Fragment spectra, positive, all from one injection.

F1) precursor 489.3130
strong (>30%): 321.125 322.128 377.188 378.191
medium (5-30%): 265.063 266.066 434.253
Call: The ion is C29H46O4P+. This scan alone may not settle the call. Much of the strong signal is not assigned to this ion. RT 1855 s.

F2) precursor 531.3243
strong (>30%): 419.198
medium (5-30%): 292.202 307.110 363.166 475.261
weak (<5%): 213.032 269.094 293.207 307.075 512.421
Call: Tentative composition C31H48O5P+. RT 1922 s.
Annotated peaks: m/z 475.261 C27H40O5P+ (loss of C4H8); m/z 419.198 C23H32O5P+ (loss of C8H16); m/z 307.110 C16H20O4P+; m/z 213.032 C9H10O4P+

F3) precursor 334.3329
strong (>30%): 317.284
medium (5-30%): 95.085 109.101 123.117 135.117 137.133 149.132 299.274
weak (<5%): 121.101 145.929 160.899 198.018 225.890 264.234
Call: By mass alone: 123.117 C9H15+, 109.101 C8H13+, 95.085 C7H11+. RT 1693 s.

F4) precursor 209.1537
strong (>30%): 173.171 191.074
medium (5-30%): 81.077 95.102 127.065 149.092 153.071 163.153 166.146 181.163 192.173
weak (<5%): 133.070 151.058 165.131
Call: The ion is C13H21O2+. This scan alone may not settle the call. Much of the strong signal is not assigned to this ion. RT 1660 s.

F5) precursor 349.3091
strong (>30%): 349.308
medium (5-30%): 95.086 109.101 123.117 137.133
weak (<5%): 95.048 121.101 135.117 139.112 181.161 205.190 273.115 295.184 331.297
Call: Likely the lipid FA 23:3 (C23H40O2, [M+H]+). RT 1804 s.
Annotated peaks: m/z 349.308 C23H41O2+ (precursor); m/z 139.112 C9H15O+; m/z 137.133 C10H17+; m/z 135.117 C10H15+; m/z 123.117 C9H15+; m/z 121.101 C9H13+; m/z 109.101 C8H13+; m/z 95.086 C7H11+; m/z 95.048 C6H7O+

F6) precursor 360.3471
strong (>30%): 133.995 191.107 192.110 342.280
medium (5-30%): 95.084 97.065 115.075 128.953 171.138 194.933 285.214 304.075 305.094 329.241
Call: Tentative composition C21H46NO3+. This scan alone may not settle the call. RT 1711 s.

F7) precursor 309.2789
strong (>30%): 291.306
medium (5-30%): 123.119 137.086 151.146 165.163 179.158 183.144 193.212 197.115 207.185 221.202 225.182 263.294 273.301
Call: The ion is C20H37O2+. This scan alone may not settle the call. Much of the strong signal is not assigned to this ion. RT 1579 s.

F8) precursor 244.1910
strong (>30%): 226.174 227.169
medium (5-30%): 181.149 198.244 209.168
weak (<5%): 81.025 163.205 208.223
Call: Tentative composition C13H26NO3+. Much of the strong signal is not assigned to this ion. RT 1563 s.

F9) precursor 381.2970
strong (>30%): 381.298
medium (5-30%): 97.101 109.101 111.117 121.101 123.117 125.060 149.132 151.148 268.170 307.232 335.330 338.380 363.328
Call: Tentative composition C21H42NaO4+. RT 1767 s.
Annotated peaks: m/z 381.298 C21H42NaO4+ (precursor); m/z 151.148 C11H19+; m/z 149.132 C11H17+; m/z 125.060 C7H9O2+; m/z 123.117 C9H15+; m/z 121.101 C9H13+; m/z 111.117 C8H15+; m/z 109.101 C8H13+; m/z 97.101 C7H13+

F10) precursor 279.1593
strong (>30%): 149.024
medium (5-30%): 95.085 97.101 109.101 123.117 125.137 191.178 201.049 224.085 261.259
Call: C16H23O4+; most likely C16H22O4 as [M+H]+. No structure assigned. RT 1745 s.
Annotated peaks: m/z 149.024 C8H5O3+ (loss of C8H18O); m/z 123.117 C9H15+ (loss of C7H8O4); m/z 109.101 C8H13+ (loss of C8H10O4); m/z 97.101 C7H13+ (loss of C9H10O4); m/z 95.085 C7H11+ (loss of C9H12O4)
Ranked candidates for C16H22O4 [M+H]+: Dibutyl phthalate, CCCCOC(=O)c1ccccc1C(=O)OCCCC 0.30; Diisobutyl phthalate, CC(C)COC(=O)c1ccccc1C(=O)OCC(C)C 0.07; MEHP, CCCCC(CC)COC(=O)c1ccccc1C(=O)O 0.05; none of these 0.58

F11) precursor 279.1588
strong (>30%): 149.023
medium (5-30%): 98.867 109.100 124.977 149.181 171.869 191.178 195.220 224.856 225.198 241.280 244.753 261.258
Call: C16H23O4+; most likely C16H22O4 as [M+H]+. No structure assigned. RT 1685 s.
Annotated peaks: m/z 149.023 C8H5O3+ (loss of C8H18O); m/z 109.100 C8H13+ (loss of C8H10O4)
Ranked candidates for C16H22O4 [M+H]+: Dibutyl phthalate, CCCCOC(=O)c1ccccc1C(=O)OCCCC 0.19; Octyl hydrogen phthalate, CCCCCCCCOC(=O)c1ccccc1C(=O)O 0.05; Diisobutyl phthalate, CC(C)COC(=O)c1ccccc1C(=O)OCC(C)C 0.04; none of these 0.72

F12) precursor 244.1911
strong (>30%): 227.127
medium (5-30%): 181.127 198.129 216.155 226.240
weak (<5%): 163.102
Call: The ion is C13H26NO3+. This scan alone may not settle the call. Much of the strong signal is not assigned to this ion. RT 1652 s.

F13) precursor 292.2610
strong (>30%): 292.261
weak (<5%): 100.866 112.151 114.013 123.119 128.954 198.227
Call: Tentative composition C17H35NNaO+. This ion alone may not settle the call. RT 1663 s.

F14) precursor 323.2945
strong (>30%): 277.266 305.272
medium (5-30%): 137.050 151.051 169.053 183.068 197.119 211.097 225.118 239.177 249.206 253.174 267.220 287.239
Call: The ion is C21H39O2+. This scan alone may not settle the call. Much of the strong signal is not assigned to this ion. RT 1683 s.

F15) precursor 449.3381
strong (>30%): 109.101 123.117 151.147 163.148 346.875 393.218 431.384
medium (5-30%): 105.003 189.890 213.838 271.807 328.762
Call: By mass alone: 163.148 C12H19+, 151.147 C11H19+, 123.117 C9H15+, 109.101 C8H13+. RT 1847 s.

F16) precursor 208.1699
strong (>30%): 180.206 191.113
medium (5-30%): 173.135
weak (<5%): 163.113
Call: The ion is C13H22NO+. This scan alone may not settle the call. Much of the strong signal is not assigned to this ion. RT 1570 s.

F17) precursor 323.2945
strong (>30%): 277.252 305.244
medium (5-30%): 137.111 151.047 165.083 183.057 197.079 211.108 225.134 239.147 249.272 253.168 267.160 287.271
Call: The ion is C21H39O2+. This scan alone may not settle the call. Much of the strong signal is not assigned to this ion. RT 1623 s.

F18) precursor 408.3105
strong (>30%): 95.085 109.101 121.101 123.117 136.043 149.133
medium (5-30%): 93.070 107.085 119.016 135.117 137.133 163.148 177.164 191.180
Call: Tentative composition C24H42NO4+. This scan alone may not settle the call. RT 1655 s.
Annotated peaks: m/z 191.180 C14H23+; m/z 177.164 C13H21+; m/z 163.148 C12H19+; m/z 149.133 C11H17+; m/z 137.133 C10H17+; m/z 135.117 C10H15+; m/z 123.117 C9H15+; m/z 121.101 C9H13+; m/z 109.101 C8H13+; m/z 107.085 C8H11+; m/z 95.085 C7H11+; m/z 93.070 C7H9+

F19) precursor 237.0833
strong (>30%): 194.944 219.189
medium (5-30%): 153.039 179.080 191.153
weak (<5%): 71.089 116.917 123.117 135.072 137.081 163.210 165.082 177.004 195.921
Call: Reads as calcium adduct ion (CaC8H21O3S+). This scan alone may not settle the call. RT 1717 s.

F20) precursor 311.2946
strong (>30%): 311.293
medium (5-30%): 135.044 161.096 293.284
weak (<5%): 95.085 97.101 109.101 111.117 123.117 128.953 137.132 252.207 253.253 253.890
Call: C20H39O2+; most likely C20H38O2 as [M+H]+. No structure assigned. RT 1752 s.
Annotated peaks: m/z 311.293 C20H39O2+ (precursor); m/z 293.284 C20H37O+ (loss of H2O); m/z 253.253 C17H33O+ (loss of C3H6O); m/z 137.132 C10H17+ (loss of C10H22O2); m/z 123.117 C9H15+ (loss of C11H24O2); m/z 111.117 C8H15+; m/z 109.101 C8H13+; m/z 97.101 C7H13+; m/z 95.085 C7H11+

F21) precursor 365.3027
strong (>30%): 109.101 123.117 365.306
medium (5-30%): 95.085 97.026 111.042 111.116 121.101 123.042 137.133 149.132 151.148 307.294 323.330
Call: By mass alone: 151.148 C11H19+, 149.132 C11H17+, 137.133 C10H17+, 123.117 C9H15+, 121.101 C9H13+, 111.116 C8H15+, 109.101 C8H13+, 95.085 C7H11+. Formula candidates: C21H42NaO3+ (82% of fragment height). RT 1715 s.

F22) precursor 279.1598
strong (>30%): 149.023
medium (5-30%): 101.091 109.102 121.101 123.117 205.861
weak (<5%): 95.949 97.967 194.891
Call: [M+H]+ of C16H22O4; a weak lead is Dibutyl phthalate, CCCCOC(=O)c1ccccc1C(=O)OCCCC or something close to it. Likely class: Benzene and substituted derivatives. RT 1948 s.
Annotated peaks: m/z 149.023 C8H5O3+ (loss of C8H18O); m/z 123.117 C9H15+ (loss of C7H8O4); m/z 121.101 C9H13+ (loss of C7H10O4); m/z 109.102 C8H13+ (loss of C8H10O4)
Ranked candidates for C16H22O4 [M+H]+: Dibutyl phthalate, CCCCOC(=O)c1ccccc1C(=O)OCCCC 0.50; Diisobutyl phthalate, CC(C)COC(=O)c1ccccc1C(=O)OCC(C)C 0.07; MEHP, CCCCC(CC)COC(=O)c1ccccc1C(=O)O 0.05; none of these 0.38

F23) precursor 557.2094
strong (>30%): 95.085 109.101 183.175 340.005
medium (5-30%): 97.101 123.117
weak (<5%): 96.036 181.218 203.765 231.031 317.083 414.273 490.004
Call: By mass alone: 123.117 C9H15+, 109.101 C8H13+, 97.101 C7H13+, 95.085 C7H11+. Formula candidates: C23H33N4O12+ (80% of fragment height). RT 1861 s.

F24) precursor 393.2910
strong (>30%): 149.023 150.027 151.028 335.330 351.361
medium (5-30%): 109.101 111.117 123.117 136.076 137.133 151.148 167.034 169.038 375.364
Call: By mass alone: 151.148 C11H19+, 137.133 C10H17+, 136.076 C8H10NO+, 123.117 C9H15+, 111.117 C8H15+, 109.101 C8H13+. RT 1906 s.

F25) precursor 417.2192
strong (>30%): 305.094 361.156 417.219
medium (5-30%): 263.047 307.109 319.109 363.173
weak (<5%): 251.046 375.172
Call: Losses from the precursor: C4H8 to 361.156. Formula candidates: C24H34O4P+ (87% of fragment height). Top candidate: [M+H]+ of C24H33O4P. Under C24H34O4P+: main product ions: 363.173 C20H28O4P+, 361.156 C20H26O4P+, 319.109 C17H20O4P+, 307.109 C16H20O4P+, 305.094 C16H18O4P+, 263.047 C13H12O4P+. RT 1722 s.

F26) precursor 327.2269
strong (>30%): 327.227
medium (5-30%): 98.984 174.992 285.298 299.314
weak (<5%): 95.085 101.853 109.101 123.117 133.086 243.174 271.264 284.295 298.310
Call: By mass alone: 133.086 C6H13O3+, 123.117 C9H15+, 109.101 C8H13+, 95.085 C7H11+. RT 1607 s.

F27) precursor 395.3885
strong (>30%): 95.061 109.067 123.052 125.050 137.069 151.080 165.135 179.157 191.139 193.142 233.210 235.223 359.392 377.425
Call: The ion is C26H51O2+. This scan alone may not settle the call. Much of the strong signal is not assigned to this ion. RT 1755 s.

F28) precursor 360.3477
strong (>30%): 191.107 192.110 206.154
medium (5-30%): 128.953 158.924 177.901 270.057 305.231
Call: Tentative composition C21H46NO3+. This scan alone may not settle the call. RT 1773 s.

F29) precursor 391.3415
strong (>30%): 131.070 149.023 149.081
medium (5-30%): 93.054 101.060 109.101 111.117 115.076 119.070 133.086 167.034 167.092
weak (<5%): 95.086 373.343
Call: By mass alone: 133.086 C6H13O3+, 131.070 C6H11O3+, 119.070 C5H11O3+, 115.076 C6H11O2+, 111.117 C8H15+, 109.101 C8H13+, 101.060 C5H9O2+, 93.054 C3H9O3+. Possible markers: 133.086 (polyethylene glycol unit). RT 1585 s.

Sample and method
Species: Homo sapiens
Acquired on: LTQ Orbitrap Velos
Study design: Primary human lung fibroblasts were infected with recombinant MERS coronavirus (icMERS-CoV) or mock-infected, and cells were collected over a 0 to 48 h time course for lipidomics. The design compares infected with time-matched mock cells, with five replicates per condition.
Run details: time: 48 h; treatment: mock infection (no virus); method: lipidomics LC-MS/MS, positive mode, HSS T3, LTQ Orbitrap Velos; material: primary lung fibroblasts
Title: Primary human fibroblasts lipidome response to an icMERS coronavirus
